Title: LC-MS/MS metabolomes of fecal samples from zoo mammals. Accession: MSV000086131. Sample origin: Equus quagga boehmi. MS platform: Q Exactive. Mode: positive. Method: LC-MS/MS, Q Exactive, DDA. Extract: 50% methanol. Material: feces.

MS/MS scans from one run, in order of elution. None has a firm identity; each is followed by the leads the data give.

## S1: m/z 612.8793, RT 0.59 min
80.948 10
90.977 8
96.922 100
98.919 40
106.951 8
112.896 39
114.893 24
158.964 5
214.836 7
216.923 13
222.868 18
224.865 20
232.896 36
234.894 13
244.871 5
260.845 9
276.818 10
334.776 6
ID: Reads as inorganic or metal-containing ion.

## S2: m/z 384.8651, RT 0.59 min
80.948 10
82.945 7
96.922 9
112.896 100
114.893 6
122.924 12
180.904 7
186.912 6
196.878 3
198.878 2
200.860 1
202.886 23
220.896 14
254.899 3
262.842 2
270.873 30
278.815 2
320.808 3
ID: Reads as inorganic or metal-containing ion.

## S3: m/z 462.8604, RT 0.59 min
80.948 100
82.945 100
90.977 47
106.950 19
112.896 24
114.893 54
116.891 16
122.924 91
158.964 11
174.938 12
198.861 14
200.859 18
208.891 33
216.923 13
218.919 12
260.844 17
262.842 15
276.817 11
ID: Reads as inorganic or metal-containing ion.

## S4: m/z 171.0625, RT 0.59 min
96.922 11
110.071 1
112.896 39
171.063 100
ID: Best ion formula, uncertain: C6H12NaO4+. This scan alone may not settle the call.

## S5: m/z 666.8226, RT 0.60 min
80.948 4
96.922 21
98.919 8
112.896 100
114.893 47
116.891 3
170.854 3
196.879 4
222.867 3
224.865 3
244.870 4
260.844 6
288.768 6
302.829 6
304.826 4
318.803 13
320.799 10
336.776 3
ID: Reads as inorganic or metal-containing ion.

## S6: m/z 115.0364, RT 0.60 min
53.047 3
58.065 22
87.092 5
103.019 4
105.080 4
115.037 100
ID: Not annotated.

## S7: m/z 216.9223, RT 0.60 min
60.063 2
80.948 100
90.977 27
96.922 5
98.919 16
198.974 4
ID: Reads as salt cluster ion (C2O2ClF3Na3+).

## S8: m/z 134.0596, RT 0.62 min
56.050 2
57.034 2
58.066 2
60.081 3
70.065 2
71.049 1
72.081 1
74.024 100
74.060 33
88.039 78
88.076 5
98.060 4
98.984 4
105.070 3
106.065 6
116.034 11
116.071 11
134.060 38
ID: Ion formula C8H8NO+; adduct and structure open. Some main peaks are unassigned, so the spectrum may be mixed.

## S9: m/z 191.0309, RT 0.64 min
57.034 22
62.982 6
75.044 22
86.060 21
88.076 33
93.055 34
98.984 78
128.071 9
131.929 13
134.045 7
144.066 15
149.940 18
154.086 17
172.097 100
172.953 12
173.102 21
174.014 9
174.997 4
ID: Ion formula C3H12O7P+; adduct and structure open. Another ion of the same compound would help confirm this.

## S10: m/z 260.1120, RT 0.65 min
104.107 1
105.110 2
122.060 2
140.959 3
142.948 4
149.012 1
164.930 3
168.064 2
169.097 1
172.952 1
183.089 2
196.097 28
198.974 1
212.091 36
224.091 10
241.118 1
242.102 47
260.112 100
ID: Ion C11H18NO6+, likely [M+H]+ of C11H17NO6; structure open. Likely class: Carboxylic acids and derivatives. This scan alone may not settle the call.
Peak formulas, by exact mass: m/z 260.112 C11H18NO6+ precursor | m/z 242.102 C11H16NO5+ (H2O lost) | m/z 224.091 C11H14NO4+ (2 H2O lost) | m/z 212.091 C10H14NO4+ (CH4O2 lost) | m/z 196.097 C10H14NO3+ (CH2O2 + H2O lost) | m/z 122.060 C7H8NO+

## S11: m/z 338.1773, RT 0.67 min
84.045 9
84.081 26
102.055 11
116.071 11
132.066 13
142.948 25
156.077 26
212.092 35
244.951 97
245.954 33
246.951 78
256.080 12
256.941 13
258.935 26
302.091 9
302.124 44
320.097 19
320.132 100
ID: Low-mass fragments fit 132.066 C5H10NO3+, 116.071 C5H10NO2+, 102.055 C4H8NO2+, 84.081 C5H10N+, 84.045 C4H6NO+.

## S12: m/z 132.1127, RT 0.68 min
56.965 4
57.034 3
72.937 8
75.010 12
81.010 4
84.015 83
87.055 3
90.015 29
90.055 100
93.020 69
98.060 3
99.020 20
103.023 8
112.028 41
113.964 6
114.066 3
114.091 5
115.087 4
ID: Best ion formula, uncertain: C5H14N3O+. This scan alone may not settle the call. Some main peaks are unassigned, so the spectrum may be mixed.

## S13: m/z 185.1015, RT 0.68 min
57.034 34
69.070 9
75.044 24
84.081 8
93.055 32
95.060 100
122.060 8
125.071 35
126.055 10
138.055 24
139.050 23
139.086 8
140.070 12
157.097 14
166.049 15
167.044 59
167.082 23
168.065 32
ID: Low-mass fragments fit 157.097 C7H13N2O2+, 140.070 C7H10NO2+, 139.050 C6H7N2O2+, 138.055 C7H8NO2+, 126.055 C6H8NO2+, 125.071 C6H9N2O+, 95.060 C5H7N2+, 93.055 C3H9O3+, 84.081 C5H10N+, 57.034 C3H5O+.

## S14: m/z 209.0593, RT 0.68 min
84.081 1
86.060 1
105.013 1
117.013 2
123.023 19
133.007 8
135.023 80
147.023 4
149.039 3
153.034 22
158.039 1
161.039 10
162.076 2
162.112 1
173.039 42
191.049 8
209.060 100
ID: Reads as calcium adduct ion (CaC8H13N2O2+). This scan alone may not settle the call.

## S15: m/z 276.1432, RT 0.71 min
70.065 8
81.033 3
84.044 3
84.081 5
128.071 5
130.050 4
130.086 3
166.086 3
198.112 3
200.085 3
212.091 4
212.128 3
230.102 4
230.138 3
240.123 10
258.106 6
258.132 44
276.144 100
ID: Ion formula C12H22NO6+; adduct and structure open.

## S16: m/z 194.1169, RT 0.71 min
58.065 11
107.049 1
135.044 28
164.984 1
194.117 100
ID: [M]+ of C11H16NO2; a weak lead is (4-carboxyphenyl)methyl-trimethylazanium, C[N+](C)(C)Cc1ccc(C(=O)O)cc1 or something close to it.
Ranked candidates for C11H16NO2 [M]+: 50% (4-carboxyphenyl)methyl-trimethylazanium, C[N+](C)(C)Cc1ccc(C(=O)O)cc1 | 6% (3-carboxyphenyl)methyl-trimethylazanium, C[N+](C)(C)Cc1cccc(C(=O)O)c1 | 44% not listed
Peak formulas, by exact mass: m/z 194.117 C11H16NO2+ precursor | m/z 135.044 C8H7O2+ (C3H9N lost) | m/z 58.065 C3H8N+

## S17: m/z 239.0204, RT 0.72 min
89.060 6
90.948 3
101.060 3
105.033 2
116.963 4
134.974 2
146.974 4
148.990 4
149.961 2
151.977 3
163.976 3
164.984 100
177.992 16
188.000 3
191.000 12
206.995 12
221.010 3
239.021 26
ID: Reads as iron adduct ion (FeC6H15O6+).

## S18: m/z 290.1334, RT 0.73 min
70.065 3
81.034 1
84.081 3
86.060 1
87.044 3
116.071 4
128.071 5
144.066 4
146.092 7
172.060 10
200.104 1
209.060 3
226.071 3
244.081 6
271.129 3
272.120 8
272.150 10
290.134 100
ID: Ion C11H20N3O6+, likely [M+H]+ of C11H19N3O6; structure open. This scan alone may not settle the call.
Ranked candidates for C11H19N3O6 [M+H]+: 33% Ser-Pro-Ser, NC(CO)C(=O)N1CCCC1C(=O)NC(CO)C(=O)O | 3% Pro-Ser-Ser, O=C(O)C(CO)NC(=O)C(CO)NC(=O)C1CCCN1 | 64% not listed
Peak formulas, by exact mass: m/z 290.134 C11H20N3O6+ precursor | m/z 244.081 C10H14NO6+ (CH6N2 lost) | m/z 226.071 C10H12NO5+ (CH8N2O lost) | m/z 172.060 C7H10NO4+ | m/z 146.092 C5H12N3O2+ | m/z 144.066 C6H10NO3+ | m/z 128.071 C6H10NO2+ | m/z 116.071 C5H10NO2+ | m/z 87.044 C4H7O2+ | m/z 86.060 C4H8NO+ | m/z 84.081 C5H10N+ | m/z 81.034 C5H5O+ | m/z 70.065 C4H8N+

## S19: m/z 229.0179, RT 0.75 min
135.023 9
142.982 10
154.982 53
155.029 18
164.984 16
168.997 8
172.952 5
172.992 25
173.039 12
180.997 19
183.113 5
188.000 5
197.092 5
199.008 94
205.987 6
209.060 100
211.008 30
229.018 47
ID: Neutral losses: H2O to 211.008, CH2O to 199.008.

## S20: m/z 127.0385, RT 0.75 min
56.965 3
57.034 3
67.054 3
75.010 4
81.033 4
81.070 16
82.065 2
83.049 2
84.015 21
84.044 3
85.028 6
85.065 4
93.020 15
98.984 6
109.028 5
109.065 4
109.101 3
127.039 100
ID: Ion formula C6H7O3+; adduct and structure open.

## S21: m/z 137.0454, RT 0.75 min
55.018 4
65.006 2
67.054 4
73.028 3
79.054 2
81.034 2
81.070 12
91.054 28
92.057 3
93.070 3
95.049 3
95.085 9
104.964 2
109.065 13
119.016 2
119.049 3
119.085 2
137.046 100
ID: Ion formula C5H5N4O+; adduct and structure open.

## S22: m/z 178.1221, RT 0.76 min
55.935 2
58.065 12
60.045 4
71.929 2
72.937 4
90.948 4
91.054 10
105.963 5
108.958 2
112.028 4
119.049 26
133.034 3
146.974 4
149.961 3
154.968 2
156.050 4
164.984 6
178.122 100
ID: Ion C11H16NO+, likely [M+H]+ of C11H15NO; structure open.
Peak formulas, by exact mass: m/z 178.122 C11H16NO+ precursor | m/z 119.049 C8H7O+ (C3H9N lost) | m/z 91.054 C7H7+ (C4H9NO lost) | m/z 60.045 C2H6NO+ | m/z 58.065 C3H8N+

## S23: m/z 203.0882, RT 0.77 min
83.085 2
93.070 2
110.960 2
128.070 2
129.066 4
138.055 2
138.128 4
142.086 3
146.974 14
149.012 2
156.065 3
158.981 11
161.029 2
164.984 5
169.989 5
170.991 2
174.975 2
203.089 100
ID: Ion formula C7H16NaO5+; adduct and structure open. Another ion of the same compound would help confirm this.

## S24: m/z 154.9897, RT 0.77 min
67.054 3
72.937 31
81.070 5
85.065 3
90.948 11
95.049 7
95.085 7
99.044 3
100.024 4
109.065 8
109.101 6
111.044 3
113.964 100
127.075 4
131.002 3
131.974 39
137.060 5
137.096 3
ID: Reads as inorganic or metal-containing ion.

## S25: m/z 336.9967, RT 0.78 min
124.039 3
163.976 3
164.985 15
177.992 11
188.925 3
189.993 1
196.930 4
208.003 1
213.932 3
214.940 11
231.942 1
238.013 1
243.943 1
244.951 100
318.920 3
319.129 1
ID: Reads as inorganic or metal-containing ion.
